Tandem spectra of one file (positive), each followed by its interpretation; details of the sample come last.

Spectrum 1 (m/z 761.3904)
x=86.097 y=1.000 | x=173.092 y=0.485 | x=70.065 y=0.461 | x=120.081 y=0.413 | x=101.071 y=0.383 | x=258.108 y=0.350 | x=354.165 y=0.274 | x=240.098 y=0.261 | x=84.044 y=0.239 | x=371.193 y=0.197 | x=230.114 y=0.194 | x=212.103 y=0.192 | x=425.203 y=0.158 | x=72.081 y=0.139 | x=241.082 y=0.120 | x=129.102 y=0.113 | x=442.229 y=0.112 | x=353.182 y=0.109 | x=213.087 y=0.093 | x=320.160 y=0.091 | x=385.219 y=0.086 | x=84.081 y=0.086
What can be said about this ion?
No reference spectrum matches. No formula scored well. Low-mass fragments fit 120.081 C8H10N+, 101.071 C4H9N2O+, 86.097 C5H12N+, 84.081 C5H10N+, 84.044 C4H6NO+, 72.081 C4H10N+, 70.065 C4H8N+. Eluted at 2.6 min.

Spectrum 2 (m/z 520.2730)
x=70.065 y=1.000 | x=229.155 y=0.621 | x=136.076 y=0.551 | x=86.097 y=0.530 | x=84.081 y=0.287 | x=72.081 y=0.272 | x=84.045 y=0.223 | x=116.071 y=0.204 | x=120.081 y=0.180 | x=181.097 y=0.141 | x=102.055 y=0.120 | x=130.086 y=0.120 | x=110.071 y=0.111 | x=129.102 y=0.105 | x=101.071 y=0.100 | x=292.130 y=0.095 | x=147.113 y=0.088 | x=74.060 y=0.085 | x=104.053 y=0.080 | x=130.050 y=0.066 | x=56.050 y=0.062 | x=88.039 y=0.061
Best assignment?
Tentative composition C25H38N5O7+. This scan alone may not settle the call. Eluted at 2.0 min.
Peaks:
  56.050 C3H6N+
  70.065 C4H8N+
  72.081 C4H10N+
  74.060 C3H8NO+
  84.045 C4H6NO+
  84.081 C5H10N+
  86.097 C5H12N+
  88.039 C3H6NO2+
  101.071 C4H9N2O+
  102.055 C4H8NO2+
  110.071 C5H8N3+
  116.071 C5H10NO2+
  120.081 C8H10N+
  129.102 C6H13N2O+
  130.050 C5H8NO3+
  130.086 C6H12NO2+
  136.076 C8H10NO+
  147.113 C6H15N2O2+
  181.097 C9H13N2O2+
  229.155 C11H21N2O3+
  292.130 C14H18N3O4+
Chance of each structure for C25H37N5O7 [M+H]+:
  CC(C)CC(N)C(=O)NC(CCC(N)=O)C(=O)N1CCCC1C(=O)NC(Cc1ccc(O)cc1)C(=O)O (in silico) (10%)
  none of these (90%)

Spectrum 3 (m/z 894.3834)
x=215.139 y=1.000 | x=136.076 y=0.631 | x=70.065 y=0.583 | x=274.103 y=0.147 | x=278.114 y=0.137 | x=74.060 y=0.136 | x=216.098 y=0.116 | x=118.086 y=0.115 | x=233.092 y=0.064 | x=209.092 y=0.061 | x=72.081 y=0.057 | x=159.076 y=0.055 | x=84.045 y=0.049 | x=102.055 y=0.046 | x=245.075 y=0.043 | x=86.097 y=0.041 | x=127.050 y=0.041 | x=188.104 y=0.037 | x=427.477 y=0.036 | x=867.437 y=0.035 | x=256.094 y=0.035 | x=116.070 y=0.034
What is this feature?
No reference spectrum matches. No formula scored well. Low-mass fragments fit 118.086 C5H12NO2+, 74.060 C3H8NO+, 72.081 C4H10N+, 70.065 C4H8N+. Eluted at 1.9 min.

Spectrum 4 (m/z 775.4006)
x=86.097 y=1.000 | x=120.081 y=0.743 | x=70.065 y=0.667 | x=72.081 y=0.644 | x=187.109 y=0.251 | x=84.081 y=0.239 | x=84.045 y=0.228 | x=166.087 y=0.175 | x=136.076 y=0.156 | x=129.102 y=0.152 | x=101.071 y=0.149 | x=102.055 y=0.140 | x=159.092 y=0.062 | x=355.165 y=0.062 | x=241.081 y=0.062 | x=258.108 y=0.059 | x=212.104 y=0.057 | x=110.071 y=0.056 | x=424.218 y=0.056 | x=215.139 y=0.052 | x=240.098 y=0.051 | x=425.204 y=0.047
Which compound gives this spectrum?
C36H55N8O11+; most likely C36H54N8O11 as [M+H]+. No structure assigned. Likely class: Polypeptides. Eluted at 2.8 min.
Peaks:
  70.065 C4H8N+
  72.081 C4H10N+
  84.045 C4H6NO+
  84.081 C5H10N+
  86.097 C5H12N+
  101.071 C4H9N2O+
  102.055 C4H8NO2+
  110.071 C5H8N3+
  120.081 C8H10N+
  129.102 C6H13N2O+
  136.076 C8H10NO+
  159.092 C10H11N2+
  166.087 C9H12NO2+
  187.109 C8H15N2O3+
  212.104 C9H14N3O3+
  215.139 C10H19N2O3+
  241.081 C10H13N2O5+
Chance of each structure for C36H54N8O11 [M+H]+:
  CC(C)CC(NC(=O)C(CCC(=O)O)NC(=O)C(N)CCC(N)=O)C(=O)NC(C)C(=O)NC(Cc1ccccc1)C(=O)N1CCCC1C(=O)NC(C)C(=O)O (in silico) (11%)
  none of these (89%)

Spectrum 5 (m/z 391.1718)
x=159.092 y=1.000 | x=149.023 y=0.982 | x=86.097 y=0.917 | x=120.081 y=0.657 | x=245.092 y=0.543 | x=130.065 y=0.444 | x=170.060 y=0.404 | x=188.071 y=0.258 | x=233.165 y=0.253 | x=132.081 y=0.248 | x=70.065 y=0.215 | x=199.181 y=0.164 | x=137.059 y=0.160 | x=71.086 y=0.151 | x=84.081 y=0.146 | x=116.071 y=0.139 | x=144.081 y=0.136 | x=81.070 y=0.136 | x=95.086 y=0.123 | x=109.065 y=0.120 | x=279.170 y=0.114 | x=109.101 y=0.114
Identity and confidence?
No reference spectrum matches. Formula candidates: C16H27N2O9+ 0.17. Low-mass fragments fit 159.092 C10H11N2+, 144.081 C10H10N+, 132.081 C9H10N+, 130.065 C9H8N+, 120.081 C8H10N+, 116.071 C5H10NO2+, 109.101 C8H13+, 95.086 C7H11+, 86.097 C5H12N+, 84.081 C5H10N+, 81.070 C6H9+, 71.086 C5H11+, 70.065 C4H8N+. Eluted at 2.8 min.

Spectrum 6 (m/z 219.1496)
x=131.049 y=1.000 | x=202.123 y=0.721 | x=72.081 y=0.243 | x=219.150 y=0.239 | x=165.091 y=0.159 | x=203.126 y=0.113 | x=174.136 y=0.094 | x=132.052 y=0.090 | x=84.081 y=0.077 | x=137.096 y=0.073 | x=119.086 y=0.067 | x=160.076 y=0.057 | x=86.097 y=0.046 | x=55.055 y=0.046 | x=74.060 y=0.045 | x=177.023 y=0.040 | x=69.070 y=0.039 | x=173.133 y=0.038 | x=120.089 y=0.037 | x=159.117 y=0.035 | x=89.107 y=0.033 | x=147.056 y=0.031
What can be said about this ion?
[M+H]+ of C13H18N2O; best candidate, uncertain: Cinnamoyl putrescin, NCCCCNC(=O)C=Cc1ccccc1. Likely class: Cinnamic acids and derivatives. Eluted at 2.1 min.
Peaks:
  55.055 C4H7+
  72.081 C4H10N+
  74.060 C3H8NO+
  84.081 C5H10N+
  86.097 C5H12N+
  119.086 C9H11+
  131.049 C9H7O+
  137.096 C9H13O+
  160.076 C10H10NO+
  202.123 C13H16NO+
  219.150 C13H19N2O+ (precursor)
Chance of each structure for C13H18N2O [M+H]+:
  Cinnamoyl putrescin, NCCCCNC(=O)C=Cc1ccccc1 (64%)
  none of these (36%)

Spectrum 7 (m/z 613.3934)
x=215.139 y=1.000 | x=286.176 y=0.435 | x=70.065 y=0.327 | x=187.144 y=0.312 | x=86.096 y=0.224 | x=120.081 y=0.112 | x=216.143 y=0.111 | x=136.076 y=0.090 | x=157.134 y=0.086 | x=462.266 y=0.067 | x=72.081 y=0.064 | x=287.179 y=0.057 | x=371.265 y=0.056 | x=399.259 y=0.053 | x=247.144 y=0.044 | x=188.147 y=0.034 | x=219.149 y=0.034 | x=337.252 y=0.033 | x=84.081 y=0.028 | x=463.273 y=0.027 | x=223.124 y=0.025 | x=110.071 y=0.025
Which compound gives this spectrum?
[M+H]+ of C29H52N6O8; a weak lead is CCC(C)C(NC(=O)C(N)C(C)O)C(=O)NC(CC(C)C)C(=O)NC(C)C(=O)N1CCCC1C(=O)NC(C(=O)O)C(C)C or something close to it. Eluted at 2.8 min.
Peaks:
  70.065 C4H8N+
  72.081 C4H10N+
  86.096 C5H12N+
  120.081 C8H10N+
  136.076 C8H10NO+
  157.134 C8H17N2O+
  187.144 C9H19N2O2+
  215.139 C10H19N2O3+
  247.144 C14H19N2O2+
  286.176 C13H24N3O4+
  371.265 C18H35N4O4+
  399.259 C19H35N4O5+

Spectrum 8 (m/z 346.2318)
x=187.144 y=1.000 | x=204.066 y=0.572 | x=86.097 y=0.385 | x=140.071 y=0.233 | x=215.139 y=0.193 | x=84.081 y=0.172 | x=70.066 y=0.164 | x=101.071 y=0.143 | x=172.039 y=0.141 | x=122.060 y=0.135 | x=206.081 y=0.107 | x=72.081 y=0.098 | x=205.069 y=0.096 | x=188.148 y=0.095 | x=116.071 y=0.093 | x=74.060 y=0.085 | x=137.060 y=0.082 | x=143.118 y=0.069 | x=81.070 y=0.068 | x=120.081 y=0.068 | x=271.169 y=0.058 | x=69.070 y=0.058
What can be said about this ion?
[M+H]+ of C16H31N3O5; a weak lead is Thr-Leu-Ile, CCC(C)C(NC(=O)C(CC(C)C)NC(=O)C(N)C(C)O)C(=O)O or something close to it. Likely class: Polypeptides. Eluted at 2.1 min.
Peaks:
  69.070 C5H9+
  70.066 C4H8N+
  72.081 C4H10N+
  74.060 C3H8NO+
  81.070 C6H9+
  84.081 C5H10N+
  86.097 C5H12N+
  101.071 C4H9N2O+
  116.071 C5H10NO2+
  120.081 C8H10N+
  122.060 C7H8NO+
  137.060 C8H9O2+
  140.071 C7H10NO2+
  143.118 C7H15N2O+
  172.039 C10H6NO2+
  187.144 C9H19N2O2+
  215.139 C10H19N2O3+
Chance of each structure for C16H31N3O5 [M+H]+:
  Thr-Ile-Ile, CCC(C)C(NC(=O)C(NC(=O)C(N)C(C)O)C(C)CC)C(=O)O (18%)
  Thr-Leu-Ile, CCC(C)C(NC(=O)C(CC(C)C)NC(=O)C(N)C(C)O)C(=O)O (5%)
  Thr-Ile-Leu, CCC(C)C(NC(=O)C(N)C(C)O)C(=O)NC(CC(C)C)C(=O)O (4%)
  none of these (73%)

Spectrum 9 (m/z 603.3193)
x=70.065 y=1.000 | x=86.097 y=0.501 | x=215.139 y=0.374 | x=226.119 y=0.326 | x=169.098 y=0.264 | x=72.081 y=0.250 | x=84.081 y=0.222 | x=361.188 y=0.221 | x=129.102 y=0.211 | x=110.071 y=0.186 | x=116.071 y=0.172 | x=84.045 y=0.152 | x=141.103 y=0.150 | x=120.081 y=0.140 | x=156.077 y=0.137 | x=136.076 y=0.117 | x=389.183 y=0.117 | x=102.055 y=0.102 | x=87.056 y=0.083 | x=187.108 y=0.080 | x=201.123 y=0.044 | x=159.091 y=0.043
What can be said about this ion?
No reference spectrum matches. No formula scored well. Low-mass fragments fit 120.081 C8H10N+, 116.071 C5H10NO2+, 102.055 C4H8NO2+, 87.056 C3H7N2O+, 86.097 C5H12N+, 84.081 C5H10N+, 84.045 C4H6NO+, 72.081 C4H10N+, 70.065 C4H8N+. Eluted at 2.1 min.

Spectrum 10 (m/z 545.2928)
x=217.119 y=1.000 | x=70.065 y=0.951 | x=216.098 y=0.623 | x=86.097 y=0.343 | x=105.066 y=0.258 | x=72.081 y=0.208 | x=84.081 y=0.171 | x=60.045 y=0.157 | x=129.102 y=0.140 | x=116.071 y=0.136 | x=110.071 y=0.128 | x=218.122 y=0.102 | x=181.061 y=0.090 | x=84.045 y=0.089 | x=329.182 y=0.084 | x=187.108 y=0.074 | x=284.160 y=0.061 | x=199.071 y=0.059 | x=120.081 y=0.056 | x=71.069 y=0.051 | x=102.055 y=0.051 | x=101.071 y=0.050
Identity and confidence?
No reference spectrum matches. No formula scored well. Low-mass fragments fit 120.081 C8H10N+, 116.071 C5H10NO2+, 102.055 C4H8NO2+, 101.071 C4H9N2O+, 86.097 C5H12N+, 84.081 C5H10N+, 84.045 C4H6NO+, 72.081 C4H10N+, 70.065 C4H8N+, 60.045 C2H6NO+. Eluted at 1.9 min.

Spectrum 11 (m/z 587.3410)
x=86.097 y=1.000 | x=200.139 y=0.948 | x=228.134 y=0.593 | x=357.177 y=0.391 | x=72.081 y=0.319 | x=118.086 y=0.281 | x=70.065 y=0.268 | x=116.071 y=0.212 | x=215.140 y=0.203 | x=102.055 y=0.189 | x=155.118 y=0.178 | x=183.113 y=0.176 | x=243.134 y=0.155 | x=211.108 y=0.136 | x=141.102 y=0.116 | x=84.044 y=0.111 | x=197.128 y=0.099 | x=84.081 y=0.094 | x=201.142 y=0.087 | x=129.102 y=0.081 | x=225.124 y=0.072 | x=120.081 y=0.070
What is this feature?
Tentative composition C26H47N6O9+. Eluted at 2.6 min.
Peaks:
  70.065 C4H8N+
  72.081 C4H10N+
  84.044 C4H6NO+
  84.081 C5H10N+
  86.097 C5H12N+
  102.055 C4H8NO2+
  116.071 C5H10NO2+
  118.086 C5H12NO2+
  120.081 C8H10N+
  129.102 C6H13N2O+
  141.102 C7H13N2O+
  155.118 C8H15N2O+
  183.113 C9H15N2O2+
  197.128 C10H17N2O2+
  200.139 C9H18N3O2+
  211.108 C10H15N2O3+
  215.140 C10H19N2O3+
  225.124 C11H17N2O3+
  228.134 C10H18N3O3+
  357.177 C15H25N4O6+

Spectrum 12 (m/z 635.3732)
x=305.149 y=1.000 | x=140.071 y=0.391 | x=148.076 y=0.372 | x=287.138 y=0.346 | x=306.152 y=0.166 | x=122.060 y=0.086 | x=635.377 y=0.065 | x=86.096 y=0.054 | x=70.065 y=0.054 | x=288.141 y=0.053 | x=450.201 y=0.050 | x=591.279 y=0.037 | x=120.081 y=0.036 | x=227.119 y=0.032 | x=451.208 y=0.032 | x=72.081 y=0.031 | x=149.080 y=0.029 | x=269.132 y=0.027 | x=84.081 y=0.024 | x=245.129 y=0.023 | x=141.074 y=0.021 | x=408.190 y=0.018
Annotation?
[M+Na]+ of C29H52N6O8; a weak lead is CCC(C)C(NC(=O)C(N)C(C)O)C(=O)NC(CC(C)C)C(=O)NC(C)C(=O)N1CCCC1C(=O)NC(C(=O)O)C(C)C or something close to it. This ion alone may not settle the call. Eluted at 2.8 min.
Peaks:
  70.065 C4H8N+
  86.096 C5H12N+
  122.060 C7H8NO+
  140.071 C7H10NO2+
  148.076 C9H10NO+
  635.377 C29H52N6NaO8+ (precursor)

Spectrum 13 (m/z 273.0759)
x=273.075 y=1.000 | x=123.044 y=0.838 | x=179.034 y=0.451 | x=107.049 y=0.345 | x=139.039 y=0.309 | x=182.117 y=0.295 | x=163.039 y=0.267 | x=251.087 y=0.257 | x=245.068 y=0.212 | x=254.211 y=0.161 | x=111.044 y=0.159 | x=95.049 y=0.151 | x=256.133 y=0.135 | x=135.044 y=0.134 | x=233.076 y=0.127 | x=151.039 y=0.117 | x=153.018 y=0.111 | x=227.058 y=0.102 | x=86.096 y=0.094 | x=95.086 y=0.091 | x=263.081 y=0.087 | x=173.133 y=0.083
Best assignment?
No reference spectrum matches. No formula scored well. Low-mass fragments fit 86.096 C5H12N+. Eluted at 2.8 min.

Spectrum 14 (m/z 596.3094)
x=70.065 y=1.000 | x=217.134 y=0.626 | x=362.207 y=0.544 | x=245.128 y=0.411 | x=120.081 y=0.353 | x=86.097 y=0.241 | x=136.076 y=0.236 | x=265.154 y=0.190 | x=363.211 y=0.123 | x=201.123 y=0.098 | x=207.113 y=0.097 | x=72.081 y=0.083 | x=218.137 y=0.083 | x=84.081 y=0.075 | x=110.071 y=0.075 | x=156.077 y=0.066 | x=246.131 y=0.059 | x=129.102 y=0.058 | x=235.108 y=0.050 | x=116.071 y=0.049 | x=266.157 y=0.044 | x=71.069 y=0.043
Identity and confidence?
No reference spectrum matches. No formula scored well. Low-mass fragments fit 120.081 C8H10N+, 86.097 C5H12N+, 84.081 C5H10N+, 72.081 C4H10N+, 70.065 C4H8N+. Eluted at 2.8 min.

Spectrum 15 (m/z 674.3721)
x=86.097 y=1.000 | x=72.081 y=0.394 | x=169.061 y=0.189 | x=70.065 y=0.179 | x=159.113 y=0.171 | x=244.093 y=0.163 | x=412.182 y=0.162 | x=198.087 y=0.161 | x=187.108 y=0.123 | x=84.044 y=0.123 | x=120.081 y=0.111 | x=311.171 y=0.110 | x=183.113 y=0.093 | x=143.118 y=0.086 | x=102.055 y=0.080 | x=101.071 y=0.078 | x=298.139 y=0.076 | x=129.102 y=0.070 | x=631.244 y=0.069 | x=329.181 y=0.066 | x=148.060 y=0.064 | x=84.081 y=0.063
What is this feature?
C29H52N7O11+; most likely C29H51N7O11 as [M+H]+. No structure assigned. Likely class: Carboxylic acids and derivatives. Eluted at 2.6 min.
Peaks:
  70.065 C4H8N+
  72.081 C4H10N+
  84.044 C4H6NO+
  84.081 C5H10N+
  86.097 C5H12N+
  101.071 C4H9N2O+
  102.055 C4H8NO2+
  120.081 C8H10N+
  129.102 C6H13N2O+
  143.118 C7H15N2O+
  148.060 C5H10NO4+
  159.113 C7H15N2O2+
  169.061 C7H9N2O3+
  183.113 C9H15N2O2+
  187.108 C8H15N2O3+
  198.087 C8H12N3O3+
  298.139 C13H20N3O5+

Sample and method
Species: Mus musculus
Mass spectrometer: Q Exactive
Study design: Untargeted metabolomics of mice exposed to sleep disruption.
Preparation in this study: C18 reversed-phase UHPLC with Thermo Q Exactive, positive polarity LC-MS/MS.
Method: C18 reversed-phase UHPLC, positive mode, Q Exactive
Treatment: sleep disruption (group not specified)
Strain: C57BL/6N
Study: ONR MouseStudy
Accession: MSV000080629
